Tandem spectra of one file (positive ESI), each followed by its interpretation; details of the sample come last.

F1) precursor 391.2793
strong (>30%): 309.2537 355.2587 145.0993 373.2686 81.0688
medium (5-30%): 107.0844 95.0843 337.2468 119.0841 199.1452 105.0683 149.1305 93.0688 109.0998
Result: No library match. No formula scored well. Mass differences fit H2O to 373.2686, 2 H2O to 355.2587, 3 H2O to 337.2468. Retention 6.6 min.

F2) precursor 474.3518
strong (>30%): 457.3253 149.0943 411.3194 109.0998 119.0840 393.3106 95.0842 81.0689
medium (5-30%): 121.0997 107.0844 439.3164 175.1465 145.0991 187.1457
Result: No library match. No formula scored well. Mass differences fit NH3 to 457.3253. Retention 6.8 min.

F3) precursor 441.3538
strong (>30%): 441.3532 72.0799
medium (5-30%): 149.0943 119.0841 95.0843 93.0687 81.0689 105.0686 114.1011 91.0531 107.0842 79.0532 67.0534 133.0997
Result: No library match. No formula scored well. Fragments with one fitting formula: 72.0799 C4H10N+. Retention 6.7 min.

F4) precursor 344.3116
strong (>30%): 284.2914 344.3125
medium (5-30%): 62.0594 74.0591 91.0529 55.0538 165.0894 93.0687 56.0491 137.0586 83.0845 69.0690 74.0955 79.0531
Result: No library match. No formula scored well. Mass differences fit C2H4O2 to 284.2914. Fragments with one fitting formula: 83.0845 C6H11+, 74.0955 C4H12N+, 74.0591 C3H8NO+, 69.0690 C5H9+, 62.0594 C2H8NO+, 56.0491 C3H6N+, 55.0538 C4H7+. Retention 6.8 min.

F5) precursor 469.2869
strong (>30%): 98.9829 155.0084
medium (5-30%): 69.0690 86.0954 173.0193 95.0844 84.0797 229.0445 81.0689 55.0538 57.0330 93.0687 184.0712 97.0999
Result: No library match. No formula scored well. Fragments with one fitting formula: 69.0690 C5H9+, 57.0330 C3H5O+, 55.0538 C4H7+. Retention 6.8 min.

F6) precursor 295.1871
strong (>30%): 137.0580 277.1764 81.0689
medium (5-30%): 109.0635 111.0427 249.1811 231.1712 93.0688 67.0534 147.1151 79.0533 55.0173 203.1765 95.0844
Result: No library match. Formula candidates: C15H28NaO4+ (92% of fragment height). Mass differences fit H2O to 277.1764. Fragments with one fitting formula: 55.0173 C3H3O+. Retention 6.7 min.

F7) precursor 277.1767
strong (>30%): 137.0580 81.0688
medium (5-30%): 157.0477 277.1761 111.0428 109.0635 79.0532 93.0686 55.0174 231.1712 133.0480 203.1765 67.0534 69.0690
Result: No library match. No formula scored well. Fragments with one fitting formula: 69.0690 C5H9+, 55.0174 C3H3O+. Retention 6.7 min.

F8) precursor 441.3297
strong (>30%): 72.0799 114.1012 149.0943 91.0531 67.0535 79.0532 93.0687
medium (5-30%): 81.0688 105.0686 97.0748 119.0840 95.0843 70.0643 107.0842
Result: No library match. No formula scored well. Fragments with one fitting formula: 72.0799 C4H10N+, 70.0643 C4H8N+. Retention 6.7 min.

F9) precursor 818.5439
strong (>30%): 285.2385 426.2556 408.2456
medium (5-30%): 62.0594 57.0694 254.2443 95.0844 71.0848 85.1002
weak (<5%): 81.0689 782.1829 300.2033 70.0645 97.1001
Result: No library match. No formula scored well. Fragments with one fitting formula: 85.1002 C6H13+, 71.0848 C5H11+, 62.0594 C2H8NO+, 57.0694 C4H9+. Retention 6.8 min.

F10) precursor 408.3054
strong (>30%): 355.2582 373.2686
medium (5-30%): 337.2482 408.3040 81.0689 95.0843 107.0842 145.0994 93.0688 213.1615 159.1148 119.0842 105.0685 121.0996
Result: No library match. No formula scored well. Mass differences fit H2O + NH3 to 373.2686. Retention 6.7 min.

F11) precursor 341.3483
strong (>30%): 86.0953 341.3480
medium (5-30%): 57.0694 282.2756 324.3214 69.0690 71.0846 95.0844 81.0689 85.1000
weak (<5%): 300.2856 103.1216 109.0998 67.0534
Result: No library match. No formula scored well. Mass differences fit C3H9N to 282.2756. Fragments with one fitting formula: 71.0846 C5H11+, 69.0690 C5H9+, 57.0694 C4H9+. Retention 6.8 min.

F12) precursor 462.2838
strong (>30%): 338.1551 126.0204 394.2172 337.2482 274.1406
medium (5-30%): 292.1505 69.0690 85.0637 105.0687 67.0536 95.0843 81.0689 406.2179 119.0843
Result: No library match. No formula scored well. Fragments with one fitting formula: 69.0690 C5H9+, 67.0536 C5H7+. Retention 6.6 min.

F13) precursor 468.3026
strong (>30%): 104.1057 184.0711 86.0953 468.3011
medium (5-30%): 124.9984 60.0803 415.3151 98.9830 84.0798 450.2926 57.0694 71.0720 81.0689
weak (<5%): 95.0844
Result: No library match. No formula scored well. Fragments with one fitting formula: 84.0798 C5H10N+, 60.0803 C3H10N+, 57.0694 C4H9+. Retention 6.8 min.

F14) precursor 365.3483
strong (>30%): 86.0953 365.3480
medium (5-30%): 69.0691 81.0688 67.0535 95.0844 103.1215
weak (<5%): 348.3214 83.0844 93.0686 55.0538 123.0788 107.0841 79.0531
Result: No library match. No formula scored well. Fragments with one fitting formula: 69.0691 C5H9+, 67.0535 C5H7+. Retention 6.6 min.

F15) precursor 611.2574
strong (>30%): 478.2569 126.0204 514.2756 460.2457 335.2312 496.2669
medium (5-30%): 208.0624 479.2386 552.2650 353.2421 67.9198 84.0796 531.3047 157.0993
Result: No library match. No formula scored well. Retention 6.7 min.

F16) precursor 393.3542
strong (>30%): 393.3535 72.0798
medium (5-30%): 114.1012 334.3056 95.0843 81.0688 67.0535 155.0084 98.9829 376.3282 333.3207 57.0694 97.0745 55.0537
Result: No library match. No formula scored well. Mass differences fit NH3 to 376.3282. Fragments with one fitting formula: 72.0798 C4H10N+, 67.0535 C5H7+, 57.0694 C4H9+, 55.0537 C4H7+. Retention 6.7 min.

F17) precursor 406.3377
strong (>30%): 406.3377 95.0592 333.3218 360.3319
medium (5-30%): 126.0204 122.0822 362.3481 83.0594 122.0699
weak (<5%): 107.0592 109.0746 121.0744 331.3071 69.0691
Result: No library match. No formula scored well. Mass differences fit CO2 to 362.3481, CH2O2 to 360.3319. Fragments with one fitting formula: 122.0822 C4H12NO3+, 69.0691 C5H9+. Retention 6.8 min.

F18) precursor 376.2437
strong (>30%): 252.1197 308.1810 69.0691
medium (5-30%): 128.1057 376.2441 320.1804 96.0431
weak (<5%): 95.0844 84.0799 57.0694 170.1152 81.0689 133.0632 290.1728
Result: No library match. No formula scored well. Mass differences fit C4H8 to 320.1804, C5H8 to 308.1810. Fragments with one fitting formula: 69.0691 C5H9+. Retention 6.7 min.

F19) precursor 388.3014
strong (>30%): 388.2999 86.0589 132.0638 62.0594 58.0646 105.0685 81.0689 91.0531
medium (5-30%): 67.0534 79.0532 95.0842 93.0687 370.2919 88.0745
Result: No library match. No formula scored well. Mass differences fit H2O to 370.2919. Fragments with one fitting formula: 62.0594 C2H8NO+, 58.0646 C3H8N+. Retention 6.6 min.

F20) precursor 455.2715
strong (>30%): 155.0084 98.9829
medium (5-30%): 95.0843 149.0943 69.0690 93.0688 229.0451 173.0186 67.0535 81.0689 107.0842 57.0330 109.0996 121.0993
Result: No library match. No formula scored well. Fragments with one fitting formula: 69.0690 C5H9+, 67.0535 C5H7+, 57.0330 C3H5O+. Retention 6.7 min.

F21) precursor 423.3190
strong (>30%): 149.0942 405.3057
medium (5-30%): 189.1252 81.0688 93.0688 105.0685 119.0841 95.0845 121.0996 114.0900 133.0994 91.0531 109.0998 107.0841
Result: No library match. No formula scored well. Retention 6.7 min.

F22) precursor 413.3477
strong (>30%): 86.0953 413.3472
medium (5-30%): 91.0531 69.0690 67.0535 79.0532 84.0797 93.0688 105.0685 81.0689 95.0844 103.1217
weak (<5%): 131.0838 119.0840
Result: Best ion formula, uncertain: C22H45N4O3+. This spectrum alone may not be enough to confirm it. Retention 6.6 min.

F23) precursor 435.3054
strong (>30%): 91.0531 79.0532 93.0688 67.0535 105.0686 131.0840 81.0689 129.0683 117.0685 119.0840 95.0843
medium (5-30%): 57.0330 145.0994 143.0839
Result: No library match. No formula scored well. Fragments with one fitting formula: 57.0330 C3H5O+. Retention 6.8 min.

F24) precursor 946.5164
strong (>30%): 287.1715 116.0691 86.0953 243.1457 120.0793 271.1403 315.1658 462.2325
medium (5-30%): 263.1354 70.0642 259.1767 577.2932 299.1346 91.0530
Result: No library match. No formula scored well. Fragments with one fitting formula: 70.0642 C4H8N+. Retention 6.8 min.

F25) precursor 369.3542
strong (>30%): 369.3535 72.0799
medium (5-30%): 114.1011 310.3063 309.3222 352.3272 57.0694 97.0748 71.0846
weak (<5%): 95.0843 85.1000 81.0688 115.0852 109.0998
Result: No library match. No formula scored well. Mass differences fit NH3 to 352.3272. Fragments with one fitting formula: 72.0799 C4H10N+, 71.0846 C5H11+, 57.0694 C4H9+. Retention 6.8 min.

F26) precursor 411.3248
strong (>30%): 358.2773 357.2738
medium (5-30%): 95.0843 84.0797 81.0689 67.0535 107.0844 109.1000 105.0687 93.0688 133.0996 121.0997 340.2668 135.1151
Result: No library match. No formula scored well. Fragments with one fitting formula: 67.0535 C5H7+. Retention 6.8 min.

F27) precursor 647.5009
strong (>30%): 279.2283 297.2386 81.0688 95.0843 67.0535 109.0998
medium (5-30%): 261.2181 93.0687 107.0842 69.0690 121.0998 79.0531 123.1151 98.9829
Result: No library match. No formula scored well. Fragments with one fitting formula: 69.0690 C5H9+. Retention 6.6 min.

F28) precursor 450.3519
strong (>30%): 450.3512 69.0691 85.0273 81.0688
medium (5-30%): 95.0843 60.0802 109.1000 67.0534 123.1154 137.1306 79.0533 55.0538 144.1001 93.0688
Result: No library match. No formula scored well. Fragments with one fitting formula: 69.0691 C5H9+, 60.0802 C3H10N+, 55.0538 C4H7+. Retention 6.8 min.

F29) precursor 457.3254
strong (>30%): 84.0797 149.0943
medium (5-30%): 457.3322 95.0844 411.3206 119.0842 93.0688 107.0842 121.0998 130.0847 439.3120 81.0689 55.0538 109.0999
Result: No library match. No formula scored well. Mass differences fit CH2O2 to 411.3206. Fragments with one fitting formula: 84.0797 C5H10N+, 55.0538 C4H7+. Retention 6.8 min.

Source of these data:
Organism: Mus musculus
Mass spectrometer: Q Exactive
Strain: C57BL/6J
Method: Q Exactive
Material: feces
Title: Hyperglycemic Gut Antibiotic Resilience
